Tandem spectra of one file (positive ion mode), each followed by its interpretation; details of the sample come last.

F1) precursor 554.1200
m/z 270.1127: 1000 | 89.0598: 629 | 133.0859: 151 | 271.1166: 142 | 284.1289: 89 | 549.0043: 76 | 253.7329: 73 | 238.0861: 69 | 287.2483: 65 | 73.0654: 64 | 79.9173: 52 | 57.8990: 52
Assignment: Fragments with one fitting formula: 89.0598 C4H9O2+, 73.0654 C4H9O+. Possible markers: 89.0598 (polyethylene glycol unit). Retention 2.5 min.

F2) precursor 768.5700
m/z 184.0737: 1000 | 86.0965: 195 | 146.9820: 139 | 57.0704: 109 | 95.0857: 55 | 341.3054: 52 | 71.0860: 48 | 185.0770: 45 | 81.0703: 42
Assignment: Fragments with one fitting formula: 95.0857 C7H11+, 86.0965 C5H12N+, 57.0704 C4H9+. Retention 5.1 min.

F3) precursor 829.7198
m/z 264.2684: 1000 [C18H34N+] | 265.2724: 150 | 236.2374: 120 [C16H30N+] | 252.2686: 110 [C17H34N+] | 282.2783: 85 [C18H36NO+] | 262.2520: 82 [C18H32N+] | 60.0449: 46 [C2H6NO+] | 604.6006: 42 [C40H78NO2+]
Assignment: Ion C48H97N2O8+, likely [M+NH4]+ of C48H93NO8; structure open. (p = 0.82). Retention 5.7 min.

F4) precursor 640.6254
m/z 60.0449: 1000 [C2H6NO+] | 264.2689: 617 [C18H34N+] | 282.2789: 540 [C18H36NO+] | 300.2893: 415 [C18H38NO2+] | 622.6141: 312 [C40H80NO3+] | 265.2723: 209 | 623.6209: 192 | 340.3591: 157 [C22H46NO+] | 71.0860: 146 [C5H11+] | 57.0706: 136 [C4H9+] | 95.0860: 87 [C7H11+] | 56.0501: 84 [C3H6N+] | 83.0857: 72 [C6H11+] | 69.0703: 70 [C5H9+] | 318.3024: 63 [C18H40NO3+] | 603.5888: 59 | 301.2935: 59 | 109.1012: 53 [C8H13+] | 252.2689: 52 [C17H34N+] | 640.6180: 51 [precursor] | 135.1170: 48 [C10H15+] | 97.1015: 46 [C7H13+] | 283.2828: 44 | 91.9242: 40
Assignment: Tentatively the lipid Cer 40:0;O3 (C40H81NO4, [M+H]+). (p = 0.62). Retention 7.5 min.

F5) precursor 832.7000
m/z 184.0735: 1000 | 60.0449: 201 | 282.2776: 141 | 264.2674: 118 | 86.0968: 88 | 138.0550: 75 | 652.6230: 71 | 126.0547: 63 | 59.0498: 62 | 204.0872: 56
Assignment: Fragments with one fitting formula: 86.0968 C5H12N+, 60.0449 C2H6NO+, 59.0498 C3H7O+. Retention 5.0 min.

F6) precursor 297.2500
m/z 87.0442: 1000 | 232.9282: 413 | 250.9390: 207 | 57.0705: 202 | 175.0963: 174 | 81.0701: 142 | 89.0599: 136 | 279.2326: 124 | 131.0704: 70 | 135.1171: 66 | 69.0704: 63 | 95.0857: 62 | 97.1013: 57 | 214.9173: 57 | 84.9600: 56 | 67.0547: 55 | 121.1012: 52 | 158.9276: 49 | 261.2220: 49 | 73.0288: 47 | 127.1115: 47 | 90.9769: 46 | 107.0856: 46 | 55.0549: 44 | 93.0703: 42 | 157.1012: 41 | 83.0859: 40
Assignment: Fragments with one fitting formula: 97.1013 C7H13+, 95.0857 C7H11+, 89.0599 C4H9O2+, 87.0442 C4H7O2+, 81.0701 C6H9+, 69.0704 C5H9+, 67.0547 C5H7+, 57.0705 C4H9+. Retention 3.8 min.

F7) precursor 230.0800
m/z 212.0708: 1000 [C13H10NO2+] | 230.0814: 748 [precursor] | 164.9837: 181 | 213.0749: 148 | 156.0114: 124 | 186.0543: 46 [C11H8NO2+] | 188.9949: 42
Assignment: Best ion formula, uncertain: C13H12NO3+. (p = 0.74). Retention 1.4 min.

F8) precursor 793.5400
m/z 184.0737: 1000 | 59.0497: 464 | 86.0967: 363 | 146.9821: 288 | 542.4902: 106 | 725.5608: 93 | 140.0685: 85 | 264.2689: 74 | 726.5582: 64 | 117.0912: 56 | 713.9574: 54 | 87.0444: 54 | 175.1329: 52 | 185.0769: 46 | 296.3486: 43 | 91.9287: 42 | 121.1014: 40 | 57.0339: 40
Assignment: Fragments with one fitting formula: 87.0444 C4H7O2+, 86.0967 C5H12N+, 59.0497 C3H7O+. Retention 5.0 min.

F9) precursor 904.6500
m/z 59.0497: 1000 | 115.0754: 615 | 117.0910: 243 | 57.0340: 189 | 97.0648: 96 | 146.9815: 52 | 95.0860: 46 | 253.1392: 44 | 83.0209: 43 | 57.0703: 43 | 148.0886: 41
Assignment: Fragments with one fitting formula: 59.0497 C3H7O+, 57.0340 C3H5O+. Retention 4.5 min.

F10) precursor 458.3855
m/z 100.1121: 1000 [C6H14N+] | 83.0858: 968 [C6H11+] | 458.3819: 507 [precursor] | 59.0609: 357 | 55.0548: 251 [C4H7+] | 89.0599: 237 | 57.0705: 80 [C4H9+] | 118.1231: 72 [C6H16NO+] | 253.2143: 55 | 316.7554: 55 | 128.9541: 54 | 410.1400: 52 | 90.9768: 49 | 115.0755: 48 [C6H11O2+] | 65.0479: 42 | 63.0161: 40
Assignment: Best ion formula, uncertain: C26H52NO5+. (p = 0.81). Retention 4.3 min.

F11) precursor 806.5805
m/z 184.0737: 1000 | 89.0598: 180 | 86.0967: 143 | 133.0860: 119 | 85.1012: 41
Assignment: Fragments with one fitting formula: 89.0598 C4H9O2+, 86.0967 C5H12N+. Possible markers: 89.0598 (polyethylene glycol unit). Retention 4.3 min.

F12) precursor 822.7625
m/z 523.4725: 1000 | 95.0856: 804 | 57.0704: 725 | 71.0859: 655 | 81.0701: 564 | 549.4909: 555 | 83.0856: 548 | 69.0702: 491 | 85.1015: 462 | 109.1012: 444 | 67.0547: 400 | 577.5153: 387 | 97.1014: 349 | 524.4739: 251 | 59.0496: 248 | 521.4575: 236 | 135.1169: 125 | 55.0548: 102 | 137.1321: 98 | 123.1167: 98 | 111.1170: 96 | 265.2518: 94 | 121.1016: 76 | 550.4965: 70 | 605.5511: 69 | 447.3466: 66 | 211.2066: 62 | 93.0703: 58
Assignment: Fragments with one fitting formula: 137.1321 C10H17+, 135.1169 C10H15+, 123.1167 C9H15+, 121.1016 C9H13+, 111.1170 C8H15+, 109.1012 C8H13+, 97.1014 C7H13+, 95.0856 C7H11+, 93.0703 C7H9+, 85.1015 C6H13+, 83.0856 C6H11+, 81.0701 C6H9+, 71.0859 C5H11+, 69.0702 C5H9+, 67.0547 C5H7+, 59.0496 C3H7O+, 57.0704 C4H9+, 55.0548 C4H7+. Retention 6.3 min.

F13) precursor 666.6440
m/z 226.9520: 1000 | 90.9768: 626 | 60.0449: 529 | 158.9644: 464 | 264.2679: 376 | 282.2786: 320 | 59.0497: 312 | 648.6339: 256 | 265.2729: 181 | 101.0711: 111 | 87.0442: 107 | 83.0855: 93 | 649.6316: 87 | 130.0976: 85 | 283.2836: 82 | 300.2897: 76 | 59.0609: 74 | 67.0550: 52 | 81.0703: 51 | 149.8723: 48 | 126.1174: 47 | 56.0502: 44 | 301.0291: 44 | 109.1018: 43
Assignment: Neutral losses: H2O to 648.6339. Fragments with one fitting formula: 101.0711 C4H9N2O+, 87.0442 C4H7O2+, 83.0855 C6H11+, 81.0703 C6H9+, 67.0550 C5H7+, 60.0449 C2H6NO+, 59.0609 C2H7N2+, 59.0497 C3H7O+. Retention 7.4 min.

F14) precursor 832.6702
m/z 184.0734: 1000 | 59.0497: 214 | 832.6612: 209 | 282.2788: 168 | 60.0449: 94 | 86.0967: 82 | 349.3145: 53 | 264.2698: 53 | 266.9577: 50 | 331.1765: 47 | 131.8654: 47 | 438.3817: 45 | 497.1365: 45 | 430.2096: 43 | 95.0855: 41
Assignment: Fragments with one fitting formula: 86.0967 C5H12N+, 60.0449 C2H6NO+, 59.0497 C3H7O+. Retention 5.5 min.

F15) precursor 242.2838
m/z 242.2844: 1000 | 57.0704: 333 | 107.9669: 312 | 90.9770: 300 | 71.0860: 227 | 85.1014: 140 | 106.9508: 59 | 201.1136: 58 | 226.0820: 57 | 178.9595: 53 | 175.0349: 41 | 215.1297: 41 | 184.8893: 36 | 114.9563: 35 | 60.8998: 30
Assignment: The ion is C16H36N+. Retention 6.7 min.

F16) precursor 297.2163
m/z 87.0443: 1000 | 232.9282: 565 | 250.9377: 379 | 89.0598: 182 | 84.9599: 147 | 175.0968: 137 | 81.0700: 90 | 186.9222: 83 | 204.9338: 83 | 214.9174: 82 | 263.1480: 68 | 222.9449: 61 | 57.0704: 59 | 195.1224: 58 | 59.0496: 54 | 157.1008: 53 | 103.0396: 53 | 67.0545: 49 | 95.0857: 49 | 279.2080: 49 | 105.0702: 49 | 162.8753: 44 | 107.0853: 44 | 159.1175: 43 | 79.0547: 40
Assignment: Fragments with one fitting formula: 103.0396 C4H7O3+, 89.0598 C4H9O2+, 87.0443 C4H7O2+, 81.0700 C6H9+, 59.0496 C3H7O+, 57.0704 C4H9+. Possible markers: 89.0598 (polyethylene glycol unit). Retention 1.8 min.

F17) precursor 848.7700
m/z 60.0449: 1000 | 283.2829: 710 | 282.2794: 665 [C18H36NO+] | 549.4868: 592 [C35H65O4+] | 81.0701: 535 [C6H9+] | 95.0857: 519 [C7H11+] | 667.6428: 450 | 83.0857: 423 [C6H11+] | 264.2684: 419 [C18H34N+] | 67.0546: 371 [C5H7+] | 109.1012: 363 [C8H13+] | 265.2751: 362 | 69.0703: 353 [C5H9+] | 57.0705: 320 [C4H9+] | 550.4886: 282 | 71.0859: 255 [C5H11+] | 97.1013: 233 [C7H13+] | 85.1013: 206 [C6H13+] | 300.2880: 193 | 123.1167: 190 [C9H15+] | 121.1014: 122 [C9H13+] | 603.5359: 119 [C39H71O4+] | 668.6492: 114 [C46H84O2+•] | 93.0700: 113 [C7H9+] | 135.1171: 109 [C10H15+] | 111.1170: 99 [C8H15+] | 55.0549: 98 [C4H7+] | 649.6321: 82
Assignment: Best ion formula, uncertain: C53H102NO6+. Class: Glycerolipids. (p = 0.83). Retention 6.1 min.

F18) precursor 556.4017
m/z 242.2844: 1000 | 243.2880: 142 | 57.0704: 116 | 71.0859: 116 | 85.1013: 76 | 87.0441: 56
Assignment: Candidate ion formulas, none certain: C34H54NO5+ (85% of fragment height). Fragments with one fitting formula: 87.0441 C4H7O2+, 85.1013 C6H13+, 71.0859 C5H11+, 57.0704 C4H9+. Retention 4.2 min.

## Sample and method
Species: Homo sapiens
Instrument: Q Exactive
Extract: ethanol-water (9:1)
Run type: standard
Method: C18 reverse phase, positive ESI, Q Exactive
Tags: SEED, untargeted metabolomics, fecal
MassIVE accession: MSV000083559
